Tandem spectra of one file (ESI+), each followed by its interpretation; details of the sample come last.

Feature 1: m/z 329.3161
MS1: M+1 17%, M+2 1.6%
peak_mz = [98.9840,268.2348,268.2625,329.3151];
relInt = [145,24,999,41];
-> Tentative composition C19H41N2O2+. RT = 242 s CE 30.
Annotated peaks: 268.2625 = C17H34NO+ loss of C2H7NO; 329.3151 = C19H41N2O2+ (precursor)

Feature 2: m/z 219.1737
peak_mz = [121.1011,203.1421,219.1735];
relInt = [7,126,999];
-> Ion formula C15H23O+; adduct and structure open. A better scan would help confirm this. RT = 446 s CE 30.
Possible structures for C15H22O [M+H]+ (probability): CC=CC1CC=C2C(CCC(C)C2C=O)C1, p=12%; C=C(C)C1C2CC(C)(C2=O)C2CCC(C)C12, p=7%; C=C(C)C1(CCC=C=O)CCC(C)=CC1C, p=6%; not listed, p=75%
Annotated peaks: 121.1011 = C9H13+ loss of C6H10O; 203.1421 = C14H19O+ loss of CH4; 219.1735 = C15H23O+ (precursor)

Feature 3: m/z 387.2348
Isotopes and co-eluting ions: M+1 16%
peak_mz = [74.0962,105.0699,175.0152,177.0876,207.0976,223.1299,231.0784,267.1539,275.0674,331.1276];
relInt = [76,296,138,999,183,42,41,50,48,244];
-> Tentative composition C16H31N6O5+. Another ion of the same compound would help confirm this. RT = 181 s CE 30.
Annotated peaks: 74.0962 = C4H12N+; 105.0699 = C8H9+; 177.0876 = C7H9N6+; 223.1299 = C9H15N6O+

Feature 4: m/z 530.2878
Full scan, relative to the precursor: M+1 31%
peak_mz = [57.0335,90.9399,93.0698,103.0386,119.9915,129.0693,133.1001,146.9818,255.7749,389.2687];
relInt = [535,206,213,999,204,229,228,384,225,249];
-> Tentative composition C26H45NO8P+. RT = 306 s CE 30.
Annotated peaks: 57.0335 = C3H5O+; 93.0698 = C7H9+; 103.0386 = C4H7O3+; 119.9915 = C2H2NO5+; 129.0693 = C10H9+; 133.1001 = C10H13+; 389.2687 = C24H37O4+

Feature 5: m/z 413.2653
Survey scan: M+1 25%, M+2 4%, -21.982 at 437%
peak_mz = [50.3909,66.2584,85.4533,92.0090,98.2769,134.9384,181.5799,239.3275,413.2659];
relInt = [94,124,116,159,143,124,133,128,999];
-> Ion formula C24H38NaO4+; adduct and structure open. A better scan would help confirm this. RT = 521 s CE 30.

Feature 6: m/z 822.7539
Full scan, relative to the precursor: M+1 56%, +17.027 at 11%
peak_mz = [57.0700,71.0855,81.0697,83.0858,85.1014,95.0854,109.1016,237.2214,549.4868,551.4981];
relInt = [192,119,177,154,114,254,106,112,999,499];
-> Tentative composition C51H100NO6+. RT = 68 s CE 30.
Annotated peaks: 57.0700 = C4H9+; 71.0855 = C5H11+; 81.0697 = C6H9+; 83.0858 = C6H11+; 85.1014 = C6H13+; 95.0854 = C7H11+; 109.1016 = C8H13+; 237.2214 = C16H29O+; 549.4868 = C35H65O4+

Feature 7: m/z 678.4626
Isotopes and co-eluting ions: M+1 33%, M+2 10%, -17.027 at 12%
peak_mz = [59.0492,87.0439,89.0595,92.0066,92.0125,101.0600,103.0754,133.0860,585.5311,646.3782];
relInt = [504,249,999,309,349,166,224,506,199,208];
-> By mass alone: 133.0860 C6H13O3+, 103.0754 C5H11O2+, 101.0600 C5H9O2+, 89.0595 C4H9O2+, 87.0439 C4H7O2+, 59.0492 C3H7O+. Often a marker: 133.0860 (polyethylene glycol unit), 89.0595 (polyethylene glycol unit); isomers are possible. RT = 150 s CE 30.

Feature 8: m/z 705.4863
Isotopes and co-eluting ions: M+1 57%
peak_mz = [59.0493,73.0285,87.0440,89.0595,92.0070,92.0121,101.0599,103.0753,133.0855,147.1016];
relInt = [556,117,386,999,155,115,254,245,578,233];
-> By mass alone: 147.1016 C7H15O3+, 133.0855 C6H13O3+, 103.0753 C5H11O2+, 101.0599 C5H9O2+, 89.0595 C4H9O2+, 87.0440 C4H7O2+, 73.0285 C3H5O2+, 59.0493 C3H7O+. Often a marker: 133.0855 (polyethylene glycol unit), 89.0595 (polyethylene glycol unit); isomers are possible. RT = 158 s CE 30.

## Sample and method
Organism or sample type: Mus musculus
Acquired on: Thermo Q Exactive Orbitrap
Sample metadata: strain: 3T3-L1; genotype: wild type; material: differentiated adipocytes (cultured cells); treatment: branched-chain fatty acid mix (iso-FA 16:0, iso-FA 17:0, anteiso-FA 17:0); time: 96 h; dose: 100 uM
Project: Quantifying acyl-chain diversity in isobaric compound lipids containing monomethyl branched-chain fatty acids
